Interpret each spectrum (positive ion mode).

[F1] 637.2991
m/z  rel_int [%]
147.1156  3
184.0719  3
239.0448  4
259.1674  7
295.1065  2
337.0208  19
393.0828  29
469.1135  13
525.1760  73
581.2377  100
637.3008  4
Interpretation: [M+H]+ of C33H50O8P2; best candidate, uncertain: CC(C)(C)c1ccc(OP2(=O)OCC3(CO2)COP(=O)(Oc2ccc(C(C)(C)C)cc2C(C)(C)C)OC3)c(C(C)(C)C)c1. This scan alone may not settle the call. Confidence 0.59. Retention 20.0 min.
Peaks: 259.1674 = C17H23O2+; 337.0208 = C11H15O8P2+; 393.0828 = C15H23O8P2+; 469.1135 = C21H27O8P2+; 525.1760 = C25H35O8P2+; 581.2377 = C29H43O8P2+ loss of C4H8; 637.3008 = C33H51O8P2+ (precursor)
Structure candidates for C33H50O8P2 [M+H]+, most likely first: CC(C)(C)c1ccc(OP2(=O)OCC3(CO2)COP(=O)(Oc2ccc(C(C)(C)C)cc2C(C)(C)C)OC3)c(C(C)(C)C)c1 0.59; something else 0.41

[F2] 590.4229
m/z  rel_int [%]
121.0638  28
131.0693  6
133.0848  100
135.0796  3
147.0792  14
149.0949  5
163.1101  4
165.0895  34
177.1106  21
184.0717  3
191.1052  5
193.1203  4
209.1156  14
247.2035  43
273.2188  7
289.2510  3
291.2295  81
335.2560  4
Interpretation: [M+NH4]+ of C31H56O9; a weak lead is CCCCCCCCCc1ccc(OCCOCCOCCOCCOCCOCCOCCOCCO)cc1 or something close to it. Confidence 0.52. Retention 19.3 min.
Peaks: 121.0638 = C8H9O+; 131.0693 = C6H11O3+; 147.0792 = C10H11O+; 149.0949 = C10H13O+; 165.0895 = C10H13O2+; 191.1052 = C12H15O2+; 209.1156 = C12H17O3+; 247.2035 = C17H27O+; 273.2188 = C19H29O+; 291.2295 = C19H31O2+
Structure candidates for C31H56O9 [M+NH4]+, most likely first: CCCCCCCCCc1ccc(OCCOCCOCCOCCOCCOCCOCCOCCO)cc1 0.17; CCCCCCC(C)(C)c1ccc(OCCOCCOCCOCCOCCOCCOCCOCCO)cc1 0.06; CCC(C)CCC(CC)c1ccc(OCCOCCOCCOCCOCCOCCOCCOCCO)cc1 0.04; CCCCC(CCCC)c1ccc(OCCOCCOCCOCCOCCOCCOCCOCCO)cc1 0.04; CCCCCC(C)(CC)c1ccc(OCCOCCOCCOCCOCCOCCOCCOCCO)cc1 0.03; something else 0.66

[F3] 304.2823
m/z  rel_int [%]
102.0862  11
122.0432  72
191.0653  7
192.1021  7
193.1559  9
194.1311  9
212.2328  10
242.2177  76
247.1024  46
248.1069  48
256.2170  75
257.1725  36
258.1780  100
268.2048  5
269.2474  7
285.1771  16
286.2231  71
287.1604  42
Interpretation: The ion is C17H38NO3+. This scan alone may not settle the call. Much of the strong signal is not assigned to this ion. Retention 19.3 min.

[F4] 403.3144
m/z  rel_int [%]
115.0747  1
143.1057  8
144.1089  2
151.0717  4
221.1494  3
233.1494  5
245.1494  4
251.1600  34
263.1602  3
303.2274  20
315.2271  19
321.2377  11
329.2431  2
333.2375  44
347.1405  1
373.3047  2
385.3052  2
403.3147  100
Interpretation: Low-mass fragments fit 143.1057 C8H15O2+. No confident formula. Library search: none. Retention 19.2 min.

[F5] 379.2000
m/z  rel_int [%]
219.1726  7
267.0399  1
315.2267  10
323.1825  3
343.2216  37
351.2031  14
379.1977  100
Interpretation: Ion formula probably C20H33ClNaO3+. Confidence 0.57. Retention 19.0 min.
Peaks: 219.1726 = C15H23O+; 315.2267 = C19H32NaO2+ loss of CHClO; 343.2216 = C20H32NaO3+ loss of HCl; 351.2031 = C19H33ClNaO2+ loss of CO; 379.1977 = C20H33ClNaO3+ (precursor)

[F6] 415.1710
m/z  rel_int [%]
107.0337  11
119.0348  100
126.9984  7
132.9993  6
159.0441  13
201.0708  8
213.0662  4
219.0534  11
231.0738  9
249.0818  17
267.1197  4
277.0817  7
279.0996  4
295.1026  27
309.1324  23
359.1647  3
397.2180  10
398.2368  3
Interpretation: Ion formula probably C23H27O7+. This scan alone may not settle the call. Retention 19.6 min.

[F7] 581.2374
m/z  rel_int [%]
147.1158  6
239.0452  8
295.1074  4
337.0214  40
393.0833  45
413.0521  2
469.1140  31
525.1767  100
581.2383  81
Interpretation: Precursor loses C4H8 to 525.1767. Low-mass fragments fit 147.1158 C11H15+. Candidate ion formulas, none certain: C23H42NaO15+, score 0.25; C29H43O8P2+, score 0.17. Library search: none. Retention 19.5 min.

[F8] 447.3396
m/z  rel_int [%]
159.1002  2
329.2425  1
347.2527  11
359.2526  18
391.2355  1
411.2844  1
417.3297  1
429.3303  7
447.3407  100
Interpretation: Ion formula probably C26H48NaO4+. This scan alone may not settle the call. Confidence 0.77. Retention 19.8 min.
Peaks: 159.1002 = C8H15O3+; 329.2425 = C20H34NaO2+; 347.2527 = C20H36NaO3+; 359.2526 = C21H36NaO3+ loss of C5H12O; 417.3297 = C25H46NaO3+ loss of CH2O; 429.3303 = C26H46NaO3+ loss of H2O; 447.3407 = C26H48NaO4+ (precursor)
Structure candidates for C26H48O4 [M+Na]+, most likely first: DINCH, CC(C)CCCCCCOC(=O)C1CCCCC1C(=O)OCCCCCCC(C)C 0.10; something else 0.90

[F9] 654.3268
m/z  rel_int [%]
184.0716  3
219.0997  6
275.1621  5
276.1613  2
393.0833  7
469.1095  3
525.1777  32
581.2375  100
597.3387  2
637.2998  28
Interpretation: Ion formula probably C33H54NO8P2+. Confidence 0.58. Retention 19.4 min.
Peaks: 219.0997 = C13H15O3+; 275.1621 = C17H23O3+; 393.0833 = C15H23O8P2+; 525.1777 = C25H35O8P2+; 581.2375 = C29H43O8P2+ loss of C4H11N; 637.2998 = C33H51O8P2+ loss of NH3
Structure candidates for C33H50O8P2 [M+NH4]+, most likely first: CC(C)(C)c1ccc(OP2(=O)OCC3(CO2)COP(=O)(Oc2ccc(C(C)(C)C)cc2C(C)(C)C)OC3)c(C(C)(C)C)c1 0.33; something else 0.67

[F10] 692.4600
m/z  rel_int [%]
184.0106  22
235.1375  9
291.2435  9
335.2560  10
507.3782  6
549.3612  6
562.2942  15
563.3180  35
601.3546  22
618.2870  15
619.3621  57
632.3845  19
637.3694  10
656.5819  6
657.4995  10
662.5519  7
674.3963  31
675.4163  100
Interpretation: Ion formula probably C41H62N3O6+. This scan alone may not settle the call. Much of the strong signal is not assigned to this ion. Retention 19.8 min.

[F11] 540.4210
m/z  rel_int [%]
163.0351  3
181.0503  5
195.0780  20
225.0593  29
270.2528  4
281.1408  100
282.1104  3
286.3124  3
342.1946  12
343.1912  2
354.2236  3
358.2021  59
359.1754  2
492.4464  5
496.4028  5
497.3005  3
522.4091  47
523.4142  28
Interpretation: Ion formula probably C31H58NO6+. Retention 19.0 min.

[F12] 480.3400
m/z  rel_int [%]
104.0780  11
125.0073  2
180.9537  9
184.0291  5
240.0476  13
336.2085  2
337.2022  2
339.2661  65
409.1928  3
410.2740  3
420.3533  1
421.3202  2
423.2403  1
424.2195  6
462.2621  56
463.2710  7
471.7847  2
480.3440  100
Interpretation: The ion is C24H51NO6P+. This scan alone may not settle the call. Retention 19.2 min.

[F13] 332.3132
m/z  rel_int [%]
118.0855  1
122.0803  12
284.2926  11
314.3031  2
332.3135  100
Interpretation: Ion formula probably C19H42NO3+. Confidence 0.62. Retention 19.4 min.
Peaks: 118.0855 = C5H12NO2+; 122.0803 = C4H12NO3+; 284.2926 = C18H38NO+ loss of CH4O2; 314.3031 = C19H40NO2+ loss of H2O; 332.3135 = C19H42NO3+ (precursor)

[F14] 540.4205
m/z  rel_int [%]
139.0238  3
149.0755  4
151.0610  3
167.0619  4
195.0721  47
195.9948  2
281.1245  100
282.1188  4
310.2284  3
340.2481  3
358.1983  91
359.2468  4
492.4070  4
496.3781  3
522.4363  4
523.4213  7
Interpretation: Ion formula probably C31H58NO6+. This scan alone may not settle the call. Retention 20.0 min.

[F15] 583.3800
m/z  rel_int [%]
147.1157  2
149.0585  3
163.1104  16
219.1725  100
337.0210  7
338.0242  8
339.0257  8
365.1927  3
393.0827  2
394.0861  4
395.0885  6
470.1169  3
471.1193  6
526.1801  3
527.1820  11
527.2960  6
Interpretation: Low-mass fragments fit 163.1104 C11H15O+. Candidate ion formulas, none certain: C32H55O9+, score 0.15. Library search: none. Retention 19.7 min.

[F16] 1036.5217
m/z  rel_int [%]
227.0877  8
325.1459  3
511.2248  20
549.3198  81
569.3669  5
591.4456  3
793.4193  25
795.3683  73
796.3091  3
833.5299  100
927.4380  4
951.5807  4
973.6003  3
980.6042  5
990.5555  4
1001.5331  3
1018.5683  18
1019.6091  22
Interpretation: Ion formula probably C49H82NO22+. This scan alone may not settle the call. Retention 19.7 min.

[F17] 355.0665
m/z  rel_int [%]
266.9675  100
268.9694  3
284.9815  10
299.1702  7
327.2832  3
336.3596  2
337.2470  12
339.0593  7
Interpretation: Reads as inorganic or metal-containing ion. This scan alone may not settle the call. Confidence 0.78. Retention 19.9 min.

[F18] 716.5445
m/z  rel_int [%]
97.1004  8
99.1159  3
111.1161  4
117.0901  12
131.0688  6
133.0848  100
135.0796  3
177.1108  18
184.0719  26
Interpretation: [M+NH4]+ of C36H74O12; a weak lead is CCCCCCCCCCCCCCOCCOCCOCCOCCOCCOCCOCCOCCOCCOCCOCCO or something close to it. Class: Organooxygen compounds. Confidence 0.50. Retention 19.2 min.
Peaks: 97.1004 = C7H13+; 111.1161 = C8H15+; 117.0901 = C6H13O2+; 131.0688 = C6H11O3+; 133.0848 = C6H13O3+; 177.1108 = C8H17O4+; 184.0719 = C9H12O4+•
Structure candidates for C36H74O12 [M+NH4]+, most likely first: CCCCCCCCCCCCCCOCCOCCOCCOCCOCCOCCOCCOCCOCCOCCOCCO 0.50; something else 0.50

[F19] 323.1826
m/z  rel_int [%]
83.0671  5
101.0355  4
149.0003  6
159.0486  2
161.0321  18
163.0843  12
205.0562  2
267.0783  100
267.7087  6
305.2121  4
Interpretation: Ion formula probably C18H27O5+. This scan alone may not settle the call. Much of the strong signal is not assigned to this ion. Retention 19.4 min.

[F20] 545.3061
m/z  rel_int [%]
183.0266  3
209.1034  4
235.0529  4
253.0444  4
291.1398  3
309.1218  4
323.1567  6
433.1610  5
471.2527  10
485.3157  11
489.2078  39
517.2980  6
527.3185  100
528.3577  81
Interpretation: Ion formula probably C31H45O8+. Another ion of the same compound would help confirm this. Much of the strong signal is not assigned to this ion. Retention 19.4 min.

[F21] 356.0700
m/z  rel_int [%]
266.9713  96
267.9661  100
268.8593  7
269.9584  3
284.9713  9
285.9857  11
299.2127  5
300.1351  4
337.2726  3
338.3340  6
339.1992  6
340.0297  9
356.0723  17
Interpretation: Reads as inorganic or metal-containing ion. Confidence 0.80. Retention 19.8 min.

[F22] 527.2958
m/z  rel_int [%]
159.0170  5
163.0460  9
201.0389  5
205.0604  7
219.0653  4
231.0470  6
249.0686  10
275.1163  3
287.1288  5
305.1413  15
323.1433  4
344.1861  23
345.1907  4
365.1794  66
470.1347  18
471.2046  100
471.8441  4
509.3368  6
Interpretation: Ion formula probably C31H43O7+. This scan alone may not settle the call. Much of the strong signal is not assigned to this ion. Retention 19.4 min.

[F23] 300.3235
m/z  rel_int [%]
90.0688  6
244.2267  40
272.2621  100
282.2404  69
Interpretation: The ion is C19H42NO+. This scan alone may not settle the call. Retention 19.9 min.

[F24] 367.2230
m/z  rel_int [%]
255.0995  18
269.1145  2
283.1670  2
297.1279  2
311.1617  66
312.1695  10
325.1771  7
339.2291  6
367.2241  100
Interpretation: Precursor loses C3H6 to 325.1771, C4H8 to 311.1617. Candidate ion formulas, none certain: C24H31O3+, score 0.84. Under C24H31O3+: fragments: 339.2291 C23H31O2+, 325.1771 C21H25O3+, 311.1617 C20H23O3+, 255.0995 C16H15O3+. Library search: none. Retention 19.9 min.

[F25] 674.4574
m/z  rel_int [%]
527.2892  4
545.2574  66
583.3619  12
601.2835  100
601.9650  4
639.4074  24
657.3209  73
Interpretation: Ion formula probably C39H64NO8+. This scan alone may not settle the call. Much of the strong signal is not assigned to this ion. Retention 19.3 min.

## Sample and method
Organism or sample type: Homo sapiens
Acquired on: LTQ Orbitrap Velos
Preparation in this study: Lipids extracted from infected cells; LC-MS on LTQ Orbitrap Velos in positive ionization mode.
This injection: time: 12 h post-infection; strain: 2B4; material: cells; method: lipidomics, positive ionization, LTQ Orbitrap Velos; treatment: mock infection; dose: MOI 5
Dataset: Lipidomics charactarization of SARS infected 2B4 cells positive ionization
Keywords: proteomics
